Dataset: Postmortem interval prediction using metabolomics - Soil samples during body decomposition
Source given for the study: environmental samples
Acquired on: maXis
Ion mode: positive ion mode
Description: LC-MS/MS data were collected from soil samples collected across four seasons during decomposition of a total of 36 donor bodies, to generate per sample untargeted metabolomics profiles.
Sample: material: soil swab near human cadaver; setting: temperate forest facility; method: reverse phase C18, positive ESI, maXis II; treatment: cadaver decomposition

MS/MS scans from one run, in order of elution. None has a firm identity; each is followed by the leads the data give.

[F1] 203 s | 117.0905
+++ over 30%	117.091 [C6H13O2+ (precursor)]
++ 5 to 30%	89.060 [C4H9O2+ loss of C2H4]
+ up to 5%	83.048 [C5H7O+ loss of CH6O]	83.974	87.039	88.047
Which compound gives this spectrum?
Likely formula C6H12O2 ([M+H]+, ion C6H13O2+).
Ranked candidates for C6H12O2 [M+H]+: ethyl butanoate, CCCC(=O)OCC 0.30 | Ethyl isobutyrate, CCOC(=O)C(C)C 0.15 | Butyl acetate, CCCCOC(C)=O 0.14 | something else 0.41

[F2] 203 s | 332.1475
+++ over 30%	149.060 [C9H9O2+]
++ 5 to 30%	144.098	146.090	149.026	150.049	151.048	165.057	167.139	180.078	204.034	204.098	221.053	223.081	239.226	240.143	252.079	253.081	268.046	269.090	269.155	275.038	295.128	297.174	303.023	313.134	313.190	315.092	315.135
What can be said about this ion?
Ion formula probably C18H22NO5+. A better scan would help confirm this.
Ranked candidates for C18H18O5 [M+NH4]+: Diethylene glycol dibenzoate, O=C(OCCOCCOC(=O)c1ccccc1)c1ccccc1 0.27 | something else 0.73

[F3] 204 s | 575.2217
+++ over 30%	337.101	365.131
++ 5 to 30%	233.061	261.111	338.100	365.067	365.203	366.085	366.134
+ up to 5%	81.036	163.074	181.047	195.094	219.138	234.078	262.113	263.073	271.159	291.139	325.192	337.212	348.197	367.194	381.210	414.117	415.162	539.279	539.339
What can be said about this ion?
Ion formula probably C31H36NaO9+. A better scan would help confirm this. Some main peaks are unassigned, so the spectrum may be mixed.

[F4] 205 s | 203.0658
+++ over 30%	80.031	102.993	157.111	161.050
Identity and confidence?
Ion formula probably C10H12NaO3+. Another ion of the same compound would help confirm this.

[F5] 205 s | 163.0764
+++ over 30%	105.033 [C7H5O+ loss of C3H6O]	163.077 [C10H11O2+ (precursor)]
++ 5 to 30%	106.030	146.070
Identity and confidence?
Ion formula probably C10H11O2+.
Ranked candidates for C10H10O2 [M+H]+: Benzoylacetone, CC(=O)CC(=O)c1ccccc1 0.30 | something else 0.70

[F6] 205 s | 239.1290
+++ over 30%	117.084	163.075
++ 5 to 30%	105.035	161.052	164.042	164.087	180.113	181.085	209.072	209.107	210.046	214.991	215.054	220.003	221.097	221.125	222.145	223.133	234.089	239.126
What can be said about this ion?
Ion formula probably C13H19O4+. A better scan would help confirm this.

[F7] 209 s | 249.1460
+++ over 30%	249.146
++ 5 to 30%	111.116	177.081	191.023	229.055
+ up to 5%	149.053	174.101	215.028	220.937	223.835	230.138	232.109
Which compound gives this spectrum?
Ion formula probably C13H22NaO3+. Another ion of the same compound would help confirm this.

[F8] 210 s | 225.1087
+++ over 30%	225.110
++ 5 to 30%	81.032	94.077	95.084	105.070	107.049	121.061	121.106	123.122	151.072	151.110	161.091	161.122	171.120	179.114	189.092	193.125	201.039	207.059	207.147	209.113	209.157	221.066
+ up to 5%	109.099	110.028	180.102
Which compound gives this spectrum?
Ion formula C12H17O4+; adduct and structure open. A better scan would help confirm this.
